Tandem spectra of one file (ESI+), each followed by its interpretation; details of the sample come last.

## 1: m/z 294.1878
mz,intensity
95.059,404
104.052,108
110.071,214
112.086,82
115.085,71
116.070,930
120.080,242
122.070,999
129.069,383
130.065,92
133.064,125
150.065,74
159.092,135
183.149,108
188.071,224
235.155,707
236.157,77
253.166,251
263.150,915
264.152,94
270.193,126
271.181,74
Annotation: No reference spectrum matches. Candidate ion formulas, none certain: C13H28NO6+, score 0.32. Small ions: 116.070 C5H10NO2+, 115.085 C5H11N2O+. Retention time: 297 s.

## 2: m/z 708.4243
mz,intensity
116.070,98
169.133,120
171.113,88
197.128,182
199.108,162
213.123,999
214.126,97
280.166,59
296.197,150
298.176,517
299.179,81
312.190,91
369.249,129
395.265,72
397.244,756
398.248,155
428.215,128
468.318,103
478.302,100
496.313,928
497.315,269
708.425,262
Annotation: Peaks explained: 213.123 C10H17N2O3+, 199.108 C9H15N2O3+, 197.128 C10H17N2O2+. Likely CC(C)C(NC(=O)C(NC(=O)C1CCCN1C(=O)C(N)C(C)O)C(C)C)C(=O)NC(C(=O)N1CCCC1C(=O)N1CCCC1C(=O)O)C(C)C or a close isomer (C34H57N7O9, [M+H]+). Class: Polypeptides. Retention time: 292 s.
Structure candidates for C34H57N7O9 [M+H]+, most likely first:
- 79% CC(C)C(NC(=O)C(NC(=O)C1CCCN1C(=O)C(N)C(C)O)C(C)C)C(=O)NC(C(=O)N1CCCC1C(=O)N1CCCC1C(=O)O)C(C)C
- 21% not listed

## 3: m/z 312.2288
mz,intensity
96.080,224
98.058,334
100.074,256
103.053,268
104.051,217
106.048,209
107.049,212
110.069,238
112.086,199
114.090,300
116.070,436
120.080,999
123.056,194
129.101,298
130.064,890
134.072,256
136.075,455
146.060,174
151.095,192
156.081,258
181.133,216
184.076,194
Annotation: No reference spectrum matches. Formula: undetermined. Small ions: 116.070 C5H10NO2+, 106.048 C3H8NO3+. Retention time: 296 s.

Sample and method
Organism or sample type: Photorhabdus or Xenorhabdus
Mass spectrometer: impact
Preparation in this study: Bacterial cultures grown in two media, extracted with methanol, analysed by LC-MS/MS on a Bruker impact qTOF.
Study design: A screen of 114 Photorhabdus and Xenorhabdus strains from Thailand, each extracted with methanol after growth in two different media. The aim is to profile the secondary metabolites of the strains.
Method: Bruker impact qTOF LC-MS/MS
Material: bacterial culture extract
Extract: methanol
Dataset: PhotoXeno Thai screen
Repository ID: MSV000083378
